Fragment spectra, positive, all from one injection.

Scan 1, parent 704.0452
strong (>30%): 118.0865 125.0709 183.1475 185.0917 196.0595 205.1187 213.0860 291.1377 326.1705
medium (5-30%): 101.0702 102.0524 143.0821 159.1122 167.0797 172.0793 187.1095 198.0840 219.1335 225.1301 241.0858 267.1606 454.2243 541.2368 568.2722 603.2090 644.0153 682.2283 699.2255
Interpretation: By mass alone: 118.0865 C5H12NO2+, 101.0702 C4H9N2O+. It comes off at 3.6 min.

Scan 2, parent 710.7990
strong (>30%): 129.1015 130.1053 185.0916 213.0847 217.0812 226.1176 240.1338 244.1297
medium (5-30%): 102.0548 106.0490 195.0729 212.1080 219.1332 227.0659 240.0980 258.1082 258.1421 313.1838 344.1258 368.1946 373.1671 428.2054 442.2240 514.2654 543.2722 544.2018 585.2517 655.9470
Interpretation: By mass alone: 106.0490 C3H8NO3+, 102.0548 C4H8NO2+. It comes off at 3.9 min.

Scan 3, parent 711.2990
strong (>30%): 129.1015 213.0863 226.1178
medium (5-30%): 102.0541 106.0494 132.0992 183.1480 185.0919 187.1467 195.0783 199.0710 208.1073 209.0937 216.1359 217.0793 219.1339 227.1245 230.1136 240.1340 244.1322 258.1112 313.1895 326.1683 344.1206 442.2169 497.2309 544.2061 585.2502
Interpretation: By mass alone: 106.0494 C3H8NO3+, 102.0541 C4H8NO2+. It comes off at 3.9 min.

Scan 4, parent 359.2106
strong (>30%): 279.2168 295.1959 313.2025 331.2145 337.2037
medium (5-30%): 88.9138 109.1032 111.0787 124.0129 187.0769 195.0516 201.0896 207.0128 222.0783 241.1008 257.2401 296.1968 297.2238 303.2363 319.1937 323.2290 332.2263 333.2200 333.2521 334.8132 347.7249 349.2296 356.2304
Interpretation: Mass differences fit CO to 331.2145, CH2O2 + H2O to 295.1959. Tentative formulas, best first: C16H31N4O3S+, score 0.16. It comes off at 11.3 min.

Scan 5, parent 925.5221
strong (>30%): 337.2729 [C21H37O3+]
medium (5-30%): 104.1039 123.1116 229.0396 290.9889 328.9758 338.2772 338.3288 372.0128 423.1874 435.2600 473.2886 477.2021 480.2677 480.6909 485.1606 537.2139 549.1075 [C18H31O15P2+] 551.8625 594.1216 600.5130 620.1054 624.3600 727.2704 745.8561 788.7983 922.0131 922.6219
Interpretation: Likely CCCCCC=CCC=CCCCCCCCC(=O)OCC(O)COP(=O)(O)OCC(O)COP(=O)(O)OCC(O)COC(=O)CCCCCCCC=CCC=CCCCCC or a close isomer (C45H82O15P2, [M+H]+). This scan alone may not settle the call. (p = 0.71). It comes off at 12.0 min.
Possible structures for C45H82O15P2 [M+H]+ (probability): 0.30 CCCCCC=CCC=CCCCCCCCC(=O)OCC(O)COP(=O)(O)OCC(O)COP(=O)(O)OCC(O)COC(=O)CCCCCCCC=CCC=CCCCCC; 0.03 DLCL 36:4, CCCCCC=CC=CCCCCCCCCC(=O)OCC(O)COP(=O)(O)OCC(O)COP(=O)(O)OCC(O)COC(=O)CCCCCCCCC=CC=CCCCCC; 0.03 CCC=CC=CC=CCCCCCCCCCC(=O)OCC(O)COP(=O)(O)OCC(O)COP(=O)(O)OCC(O)COC(=O)CCCCCCCCCC=CCCCCCC; 0.03 CCCCCC=CCC=CCC=CCCCCC(=O)OCC(O)COP(=O)(O)OCC(O)COP(=O)(O)OCC(O)COC(=O)CCCCCCCC=CCCCCCCCC; 0.61 something else

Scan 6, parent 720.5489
strong (>30%): 184.0726 [C5H15NO4P+]
medium (5-30%): 110.1054 185.0723 217.1586 [C15H21O+] 239.2439 279.2675 [C19H35O+] 361.2692 576.4976 [C36H66NO4+] 577.5189 [C37H69O4+] 578.5268 [C33H73NO4P+] 579.5339 [C37H71O4+] 583.5018
weak (<5%): 121.0977 157.0956 161.1333 163.1455 187.0060 203.1448 210.1999 263.2470 266.2847 [C18H36N+] 295.2172 314.2709 339.2816 340.2905 364.8843 512.5443 575.2956
Interpretation: Tentative composition C39H79NO8P+. Class: Glycerophospholipids. (p = 0.76). It comes off at 13.6 min.

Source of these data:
Organism or sample type: Mus musculus
Acquired on: maXis
Preparation in this study: Aqueous and organic extraction fractions; LC-MS on a Bruker maXis QTOF.
Extract: aqueous
Data set: Mouse dataset
